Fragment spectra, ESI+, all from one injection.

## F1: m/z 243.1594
Tall (>30%):
99.0439 [C5H7O2+ loss of C8H16O2], 95.0490 [C6H7O+ loss of C7H16O3], 109.0646 [C7H9O+ loss of C6H14O3], 169.1221 [C10H17O2+ loss of C3H6O2]
Medium (10-30%):
135.0802, 153.0908 [C9H13O2+ loss of C4H10O2], 151.1115 [C10H15O+ loss of C3H8O3], 133.1010, 211.1326 [C12H19O3+ loss of CH4O]
Short (<10%):
93.0698 [C7H9+ loss of C6H14O4], 95.0854 [C7H11+ loss of C6H12O4], 175.1115 [C12H15O+ loss of CH8O3], 193.1220 [C12H17O2+ loss of CH6O2], 111.0802 [C7H11O+ loss of C6H12O3], 107.0854 [C8H11+ loss of C5H12O4], 109.1010, 123.0802, 149.0959, 125.0959, 105.0697
Assignment: C13H23O4+; most likely C13H22O4 as [M+H]+. No structure assigned. Retention time: 5.5 min.
Chance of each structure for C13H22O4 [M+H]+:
  methyl 8,11-dioxododecanoate, COC(=O)CCCCCCC(=O)CCC(C)=O 0.15
  something else 0.85

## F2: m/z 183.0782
Tall (>30%):
98.9841 [H4O4P+ loss of C6H12], 127.0153 [C2H8O4P+ loss of C4H8], 123.0803
Medium (10-30%):
165.0909, 95.0855, 155.0466 [C4H12O4P+ loss of C2H4], 125.0596, 137.0960, 147.0803, 165.0546
Short (<10%):
119.0855, 99.0440, 93.0699, 97.0648 [C6H9O+ loss of H7O3P], 95.0491 [C6H7O+ loss of H9O3P], 81.0700 [C6H9+ loss of H7O4P], 109.0648, 109.1011, 105.0698, 139.0752, 85.0285, 155.1064, 123.0442, 141.0908, 79.0544, 113.9636, 151.0754
Assignment: Likely Triethyl phosphate, CCOP(=O)(OCC)OCC or a close isomer (C6H15O4P, [M+H]+). Retention time: 5.4 min.
Chance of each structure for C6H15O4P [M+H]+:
  Triethyl phosphate, CCOP(=O)(OCC)OCC 0.49
  something else 0.51

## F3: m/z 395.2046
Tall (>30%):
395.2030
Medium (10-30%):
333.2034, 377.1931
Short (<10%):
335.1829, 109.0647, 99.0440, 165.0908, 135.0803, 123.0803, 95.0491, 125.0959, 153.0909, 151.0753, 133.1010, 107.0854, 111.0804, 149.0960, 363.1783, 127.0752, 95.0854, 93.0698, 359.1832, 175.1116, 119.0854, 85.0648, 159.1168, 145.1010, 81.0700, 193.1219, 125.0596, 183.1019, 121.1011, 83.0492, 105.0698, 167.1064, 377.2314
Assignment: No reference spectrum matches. Formula candidates: C19H32NaO7+, score 0.83. Top candidate: [M+Na]+ of C19H32O7. If C19H32NaO7+: assigned ions: 377.1931 C19H30NaO6+, 363.1783 C18H28NaO6+, 335.1829 C17H28NaO5+, 333.2034 C18H30NaO4+, 193.1219 C12H17O2+, 183.1019 C10H15O3+, 175.1116 C12H15O+, 167.1064 C10H15O2+, 165.0908 C10H13O2+, 159.1168 C12H15+, 153.0909 C9H13O2+, 151.0753 C9H11O2+, 127.0752 C7H11O2+, 125.0596 C7H9O2+, 119.0854 C9H11+, 111.0804 C7H11O+, 109.0647 C7H9O+, 107.0854 C8H11+, 105.0698 C8H9+, 99.0440 C5H7O2+, 95.0854 C7H11+, 95.0491 C6H7O+, 93.0698 C7H9+, 85.0648 C5H9O+, 83.0492 C5H7O+, 81.0700 C6H9+. Losses from the precursor: H2O to 377.1931, C2H4O2 to 335.1829. Retention time: 6.0 min.

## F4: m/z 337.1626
Tall (>30%):
337.1620 [C16H26NaO6+ precursor]
Medium (10-30%):
305.1358 [C15H22NaO5+ loss of CH4O]
Short (<10%):
99.0440 [C5H7O2+], 109.0648 [C7H9O+], 319.1521 [C16H24NaO5+ loss of H2O], 209.1167 [C12H17O3+ loss of C4H9NaO3], 319.1899, 123.0804, 95.0492 [C6H7O+], 153.0910 [C9H13O2+ loss of C7H13NaO4], 107.0855 [C8H11+], 93.0699 [C7H9+], 125.0961, 95.0855 [C7H11+], 111.0804 [C7H11O+], 135.0804, 191.1064 [C12H15O2+ loss of C4H11NaO4], 119.0855 [C9H11+], 133.1011, 145.1012, 125.0597 [C7H9O2+], 149.0960, 301.1798, 161.0962 [C11H13O+ loss of C5H13NaO5], 121.1011, 159.1168 [C12H15+ loss of C4H11NaO6], 85.0649 [C5H9O+], 131.0854 [C10H11+], 165.0908 [C10H13O2+ loss of C6H13NaO4], 175.1118 [C12H15O+ loss of C4H11NaO5], 105.0699 [C8H9+], 127.0753 [C7H11O2+], 81.0700 [C6H9+], 121.0647, 163.1117 [C11H15O+ loss of C5H11NaO5], 173.0962 [C12H13O+ loss of C4H13NaO5]
Assignment: C16H26NaO6+; most likely C16H26O6 as [M+Na]+. No structure assigned. This scan alone may not settle the call. Retention time: 5.8 min.

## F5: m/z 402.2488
Tall (>30%):
267.1589 [C15H23O4+ loss of C5H13NO3], 249.1484, 349.2009 [C20H29O5+ loss of 2 H2O + NH3], 99.0440 [C5H7O2+], 209.1171 [C12H17O3+ loss of C8H19NO4], 367.2122 [C20H31O6+ loss of H2O + NH3], 331.1899 [C20H27O4+ loss of H9NO3], 167.1067 [C10H15O2+]
Medium (10-30%):
183.1016 [C10H15O3+], 123.0803, 165.0910 [C10H13O2+], 109.0648 [C7H9O+], 231.1379, 191.1065 [C12H15O2+], 189.1272 [C13H17O+], 149.0961, 251.1277, 135.0803, 141.0908 [C8H13O2+], 111.0804 [C7H11O+], 207.1377 [C13H19O2+ loss of C7H17NO5], 95.0491 [C6H7O+], 85.0649 [C5H9O+], 153.0910 [C9H13O2+], 107.0855 [C8H11+], 93.0699 [C7H9+], 121.1011, 139.0753 [C8H11O2+], 127.0753 [C7H11O2+], 125.0960, 125.0596 [C7H9O2+], 221.1171 [C13H17O3+ loss of C7H19NO4], 313.1794 [C20H25O3+ loss of H11NO4], 205.1222 [C13H17O2+ loss of C7H19NO5], 95.0855 [C7H11+], 101.0598 [C5H9O2+]
Assignment: C20H36NO7+; most likely C20H32O7 as [M+NH4]+. No structure assigned. Retention time: 5.8 min.

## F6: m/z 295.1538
Tall (>30%):
153.0908 [C9H13O2+ loss of C7H10O3], 135.0802, 211.1326 [C12H19O3+ loss of C4H4O2], 193.1220 [C12H17O2+ loss of C4H6O3], 99.0439 [C5H7O2+ loss of C11H16O3]
Medium (10-30%):
109.0647 [C7H9O+ loss of C9H14O4], 95.0854 [C7H11+], 107.0854 [C8H11+ loss of C8H12O5], 111.0803 [C7H11O+ loss of C9H12O4], 159.1166 [C12H15+ loss of C4H8O5], 123.0802, 93.0698 [C7H9+], 137.0959 [C9H13O+ loss of C7H10O4], 119.0854 [C9H11+ loss of C7H12O5], 201.1271 [C14H17O+ loss of C2H6O4], 133.1010, 175.1115 [C12H15O+ loss of C4H8O4], 149.0959, 99.0803 [C6H11O+ loss of C10H12O4], 165.1272 [C11H17O+ loss of C5H6O4], 125.0959, 141.0907 [C8H13O2+ loss of C8H10O3], 165.0908 [C10H13O2+ loss of C6H10O3], 151.1116 [C10H15O+ loss of C6H8O4], 127.0751 [C7H11O2+ loss of C9H12O3], 177.1271 [C12H17O+ loss of C4H6O4]
Short (<10%):
147.1166 [C11H15+ loss of C5H8O5], 157.1010 [C12H13+ loss of C4H10O5], 295.1510 [C16H23O5+ precursor], 277.1794, 219.1377 [C14H19O2+ loss of C2H4O3], 161.0959 [C11H13O+ loss of C5H10O4], 199.1478 [C15H19+ loss of CH4O5], 97.0647 [C6H9O+ loss of C10H14O4], 105.0697 [C8H9+ loss of C8H14O5], 259.1689
Assignment: Ion formula probably C16H23O5+. This scan alone may not settle the call. Retention time: 5.7 min.

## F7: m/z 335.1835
Tall (>30%):
335.1832 [C17H28NaO5+ precursor]
Medium (10-30%):
317.1728 [C17H26NaO4+ loss of H2O]
Short (<10%):
99.0440 [C5H7O2+], 109.0648 [C7H9O+], 125.0960, 291.1565 [C15H24NaO4+ loss of C2H4O], 123.0804, 93.0699 [C7H9+], 85.0648 [C5H9O+], 107.0854 [C8H11+], 95.0491 [C6H7O+], 149.0960, 135.0803, 133.1011, 95.0855 [C7H11+], 151.1118 [C10H15O+ loss of C7H13NaO4], 145.1011, 105.0698 [C8H9+], 317.1379, 189.1275 [C13H17O+ loss of C4H11NaO4], 317.2109, 159.1168 [C12H15+ loss of C5H13NaO5], 111.0804 [C7H11O+], 119.0856 [C9H11+], 131.0855 [C10H11+], 121.0648, 157.1012 [C12H13+ loss of C5H15NaO5], 81.0701 [C6H9+], 277.1414 [C14H22NaO4+ loss of C3H6O], 165.0911 [C10H13O2+ loss of C7H15NaO3], 161.0960 [C11H13O+ loss of C6H15NaO4], 175.1115 [C12H15O+ loss of C5H13NaO4], 121.1012, 171.1168 [C13H15+ loss of C4H13NaO5], 127.0752 [C7H11O2+], 147.1167 [C11H15+ loss of C6H13NaO5]
Assignment: Ion formula probably C17H28NaO5+. The call may need more than this one scan. Retention time: 5.5 min.

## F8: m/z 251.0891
Tall (>30%):
251.0889 [C11H16NaO5+ precursor]
Medium (10-30%):
169.1223, 85.0649 [C5H9O+ loss of C6H7NaO4], 163.1097 [C9H16NaO+ loss of C2O4], 93.0699 [C7H9+ loss of C4H7NaO5], 133.1011, 233.1533
Short (<10%):
123.0804, 175.1116, 151.1117, 233.1163, 109.0648 [C7H9O+ loss of C4H7NaO4], 111.0804 [C7H11O+ loss of C4H5NaO4], 99.0440 [C5H7O2+ loss of C6H9NaO3], 205.1205, 105.0699 [C8H9+ loss of C3H7NaO5], 215.1429, 135.0803, 125.0960, 145.1011, 107.0855 [C8H11+ loss of C3H5NaO5], 149.0961, 191.1065, 113.0596 [C6H9O2+ loss of C5H7NaO3], 173.0961, 191.1429, 131.0854 [C10H11+ loss of CH5NaO5], 173.1324, 157.1012, 119.0854 [C9H11+ loss of C2H5NaO5], 95.0491 [C6H7O+ loss of C5H9NaO4], 95.0855 [C7H11+ loss of C4H5NaO5], 191.0682 [C9H12NaO3+ loss of C2H4O2], 81.0700 [C6H9+ loss of C5H7NaO5], 147.1168, 189.1258
Assignment: C11H16NaO5+; most likely C11H16O5 as [M+Na]+. No structure assigned. Retention time: 5.3 min.

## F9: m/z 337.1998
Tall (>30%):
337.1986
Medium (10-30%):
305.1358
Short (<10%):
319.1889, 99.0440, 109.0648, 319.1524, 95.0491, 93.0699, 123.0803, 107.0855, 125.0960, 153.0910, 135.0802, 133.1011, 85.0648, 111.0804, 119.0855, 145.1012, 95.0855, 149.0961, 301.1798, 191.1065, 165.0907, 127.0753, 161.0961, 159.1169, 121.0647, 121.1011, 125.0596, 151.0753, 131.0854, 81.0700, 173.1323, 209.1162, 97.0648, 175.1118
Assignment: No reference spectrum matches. No formula scored well. Losses from the precursor: H2O to 319.1889. Low-mass fragments fit 173.1323 C13H17+, 159.1169 C12H15+, 131.0854 C10H11+, 127.0753 C7H11O2+, 125.0596 C7H9O2+, 119.0855 C9H11+, 111.0804 C7H11O+, 109.0648 C7H9O+, 107.0855 C8H11+, 99.0440 C5H7O2+, 97.0648 C6H9O+, 95.0855 C7H11+, 95.0491 C6H7O+, 93.0699 C7H9+, 85.0648 C5H9O+, 81.0700 C6H9+. Retention time: 5.8 min.

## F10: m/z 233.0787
Tall (>30%):
233.0785 [C11H14NaO4+ precursor]
Medium (10-30%):
175.1117, 123.0804, 173.1325, 151.0754 [C9H11O2+ loss of C2H3NaO2], 191.1429, 215.1432, 105.0699 [C8H9+ loss of C3H5NaO4]
Short (<10%):
119.0855 [C9H11+ loss of C2H3NaO4], 157.1012, 145.1012, 95.0855 [C7H11+ loss of C4H3NaO4], 197.1324, 184.1049, 173.0962, 81.0701 [C6H9+ loss of C5H5NaO4], 131.0854 [C10H11+ loss of CH3NaO4], 109.0648 [C7H9O+ loss of C4H5NaO3], 137.0960 [C9H13O+ loss of C2HNaO3], 133.1011, 107.0855 [C8H11+ loss of C3H3NaO4], 93.0699 [C7H9+ loss of C4H5NaO4], 191.1067, 159.1168, 99.0441 [C5H7O2+ loss of C6H7NaO2], 175.0760 [C11H11O2+ loss of H3NaO2], 111.0805 [C7H11O+ loss of C4H3NaO3], 151.1117, 95.0492 [C6H7O+ loss of C5H7NaO3], 147.1167, 135.0804, 187.1117, 215.1080, 147.0805 [C10H11O+ loss of CH3NaO3], 183.1016, 121.0647
Assignment: The ion is C11H14NaO4+. Likely class: Benzene and substituted derivatives. This ion alone may not settle the call. Retention time: 5.8 min.

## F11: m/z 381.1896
Tall (>30%):
381.1862, 319.1880
Medium (10-30%):
335.1830, 363.1779, 99.0440 [C5H7O2+], 109.0648 [C7H9O+]
Short (<10%):
363.2159, 165.0909 [C10H13O2+], 123.0804, 95.0491 [C6H7O+], 135.0803, 149.0962, 317.1731, 345.1692 [C20H25O5+ loss of 2 H2O], 93.0699 [C7H9+], 111.0804 [C7H11O+], 107.0856 [C8H11+], 125.0961, 85.0649 [C5H9O+], 121.0649, 119.0854 [C9H11+], 153.0910 [C9H13O2+], 125.0597 [C7H9O2+], 151.0754 [C9H11O2+], 127.0752 [C7H11O2+], 175.1118 [C12H15O+], 139.0752 [C8H11O2+], 95.0855 [C7H11+], 161.0960 [C11H13O+], 147.0803 [C10H11O+], 145.1011, 177.0910 [C11H13O2+], 167.1068 [C10H15O2+], 183.1014 [C10H15O3+ loss of C10H14O4], 133.1011, 137.0598 [C8H9O2+]
Assignment: Ion formula probably C20H29O7+. The call may need more than this one scan. Retention time: 5.7 min.

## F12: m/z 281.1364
Tall (>30%):
281.1360 [C13H22NaO5+ precursor]
Medium (10-30%):
183.1015 [C10H15O3+ loss of C3H7NaO2], 205.1201 [C11H18NaO2+ loss of C2H4O3], 165.0910 [C10H13O2+ loss of C3H9NaO3]
Short (<10%):
249.1099 [C12H18NaO4+ loss of CH4O], 99.0441 [C5H7O2+ loss of C8H15NaO3], 125.0597 [C7H9O2+ loss of C6H13NaO3], 123.0804, 263.1278, 221.1161, 203.1065 [C13H15O2+ loss of H7NaO3], 109.0648 [C7H9O+ loss of C6H13NaO4], 245.1172, 93.0699 [C7H9+ loss of C6H13NaO5], 175.1117 [C12H15O+ loss of CH7NaO4], 161.0960 [C11H13O+ loss of C2H9NaO4], 95.0492 [C6H7O+ loss of C7H15NaO4], 137.0960 [C9H13O+ loss of C4H9NaO4], 135.0804, 95.0856 [C7H11+ loss of C6H11NaO5], 137.0596 [C8H9O2+ loss of C5H13NaO3], 263.1638, 235.1328, 119.0855 [C9H11+ loss of C4H11NaO5], 157.1012 [C12H13+ loss of CH9NaO5], 97.0648 [C6H9O+ loss of C7H13NaO4], 153.0909 [C9H13O2+ loss of C4H9NaO3], 147.0803 [C10H11O+ loss of C3H11NaO4], 107.0855 [C8H11+ loss of C5H11NaO5], 151.0755 [C9H11O2+ loss of C4H11NaO3], 133.1011, 217.1221, 85.0648 [C5H9O+ loss of C8H13NaO4], 121.0648, 145.1011, 179.1066 [C11H15O2+ loss of C2H7NaO3]
Assignment: C13H22NaO5+; most likely C13H22O5 as [M+Na]+. No structure assigned. Retention time: 5.7 min.

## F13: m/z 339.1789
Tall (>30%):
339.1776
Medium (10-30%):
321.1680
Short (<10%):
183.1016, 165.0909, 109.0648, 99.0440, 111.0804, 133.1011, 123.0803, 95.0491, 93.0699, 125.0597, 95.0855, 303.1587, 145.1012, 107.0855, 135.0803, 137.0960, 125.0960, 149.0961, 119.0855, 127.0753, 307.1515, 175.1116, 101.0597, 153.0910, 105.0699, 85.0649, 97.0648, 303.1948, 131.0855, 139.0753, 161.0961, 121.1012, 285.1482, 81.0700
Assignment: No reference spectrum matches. Formula candidates: C12H28N4O5P+, score 0.59; C16H28NaO6+, score 0.10. Top candidate: [M+H]+ of C12H27N4O5P. If C12H28N4O5P+: assigned ions: 321.1680 C12H26N4O4P+, 303.1587 C12H24N4O3P+, 153.0910 C9H13O2+, 131.0855 C10H11+, 125.0597 C7H9O2+, 119.0855 C9H11+, 109.0648 C7H9O+, 107.0855 C8H11+, 105.0699 C8H9+, 101.0597 C5H9O2+, 99.0440 C5H7O2+, 95.0855 C7H11+, 95.0491 C6H7O+, 93.0699 C7H9+, 85.0649 C5H9O+, 81.0700 C6H9+. Losses from the precursor: H2O to 321.1680, CH4O to 307.1515. Retention time: 5.7 min.

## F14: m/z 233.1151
Tall (>30%):
233.1150 [C12H18NaO3+ precursor], 109.0260 [C4H6NaO2+ loss of C8H12O], 147.0780 [C8H12NaO+ loss of C4H6O2]
Short (<10%):
175.1118 [C12H15O+ loss of H3NaO2], 215.1432, 105.0699 [C8H9+ loss of C4H9NaO3], 173.1325, 157.1012 [C12H13+ loss of H5NaO3], 191.1430, 145.1011, 95.0492, 93.0700, 123.0805, 133.1011, 107.0856, 197.1323, 173.0963, 109.0646, 131.0854, 119.0855, 81.0701, 95.0855, 159.1171, 147.1164, 111.0441
Assignment: C12H18NaO3+; most likely C12H18O3 as [M+Na]+. No structure assigned. Retention time: 6.0 min.

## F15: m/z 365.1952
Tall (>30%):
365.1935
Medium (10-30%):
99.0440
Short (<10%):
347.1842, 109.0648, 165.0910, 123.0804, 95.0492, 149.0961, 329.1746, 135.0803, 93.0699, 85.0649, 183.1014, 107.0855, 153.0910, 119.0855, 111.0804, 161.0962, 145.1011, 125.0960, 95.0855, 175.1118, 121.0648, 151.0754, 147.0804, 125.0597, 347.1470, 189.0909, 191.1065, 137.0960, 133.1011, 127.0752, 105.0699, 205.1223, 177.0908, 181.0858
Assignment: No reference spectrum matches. Formula candidates: C20H29O6+, score 0.89. Top candidate: [M+H]+ of C20H28O6. If C20H29O6+: main product ions: 347.1842 C20H27O5+, 329.1746 C20H25O4+, 205.1223 C13H17O2+, 191.1065 C12H15O2+, 189.0909 C12H13O2+, 183.1014 C10H15O3+, 181.0858 C10H13O3+, 177.0908 C11H13O2+, 175.1118 C12H15O+, 165.0910 C10H13O2+, 161.0962 C11H13O+, 153.0910 C9H13O2+, 151.0754 C9H11O2+, 147.0804 C10H11O+, 137.0960 C9H13O+, 127.0752 C7H11O2+, 125.0597 C7H9O2+, 119.0855 C9H11+, 111.0804 C7H11O+, 109.0648 C7H9O+, 107.0855 C8H11+, 105.0699 C8H9+, 99.0440 C5H7O2+, 95.0855 C7H11+, 95.0492 C6H7O+, 93.0699 C7H9+, 85.0649 C5H9O+. Losses from the precursor: H2O to 347.1842, 2 H2O to 329.1746. Retention time: 5.9 min.

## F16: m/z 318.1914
Tall (>30%):
99.0440 [C5H7O2+], 165.0910 [C10H13O2+ loss of C5H15NO4], 183.1015 [C10H15O3+ loss of C5H13NO3], 283.1539 [C15H23O5+ loss of H2O + NH3], 101.0597 [C5H9O2+]
Medium (10-30%):
125.0597 [C7H9O2+ loss of C8H19NO4], 137.0960 [C9H13O+ loss of C6H15NO5], 123.0804, 127.0752 [C7H11O2+ loss of C8H17NO4], 97.0648 [C6H9O+], 93.0699 [C7H9+], 95.0855 [C7H11+], 83.0493 [C5H7O+], 269.1381 [C14H21O5+ loss of CH7NO], 265.1433 [C15H21O4+ loss of 2 H2O + NH3], 223.1329 [C13H19O3+ loss of C2H9NO3], 205.1223 [C13H17O2+ loss of C2H11NO4], 251.1275 [C14H19O4+ loss of CH9NO2]
Short (<10%):
147.0804 [C10H11O+ loss of C5H17NO5], 109.0648 [C7H9O+], 155.1065 [C9H15O2+ loss of C6H13NO4], 233.1174 [C14H17O3+ loss of CH11NO3], 119.0855 [C9H11+ loss of C6H17NO6], 95.0491 [C6H7O+], 251.1639, 85.0649 [C5H9O+], 139.0754 [C8H11O2+ loss of C7H17NO4], 135.0803, 107.0854 [C8H11+], 141.0909 [C8H13O2+ loss of C7H15NO4], 81.0700 [C6H9+], 191.1067 [C12H15O2+ loss of C3H13NO4], 167.1066 [C10H15O2+ loss of C5H13NO4], 109.1012 [C8H13+], 225.1119 [C12H17O4+ loss of C3H11NO2], 187.1118 [C13H15O+ loss of C2H13NO5]
Assignment: C15H28NO6+; most likely C15H24O6 as [M+NH4]+. No structure assigned. Retention time: 5.4 min.

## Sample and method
Source given for the study: environmental samples
Mass spectrometer: Q Exactive
Preparation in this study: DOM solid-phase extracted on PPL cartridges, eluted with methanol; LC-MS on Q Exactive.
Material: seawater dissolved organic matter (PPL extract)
Extract: PPL solid-phase extraction, methanol
Setting: water depth 900 m
Study: DOM - Patagonia Fjord
MassIVE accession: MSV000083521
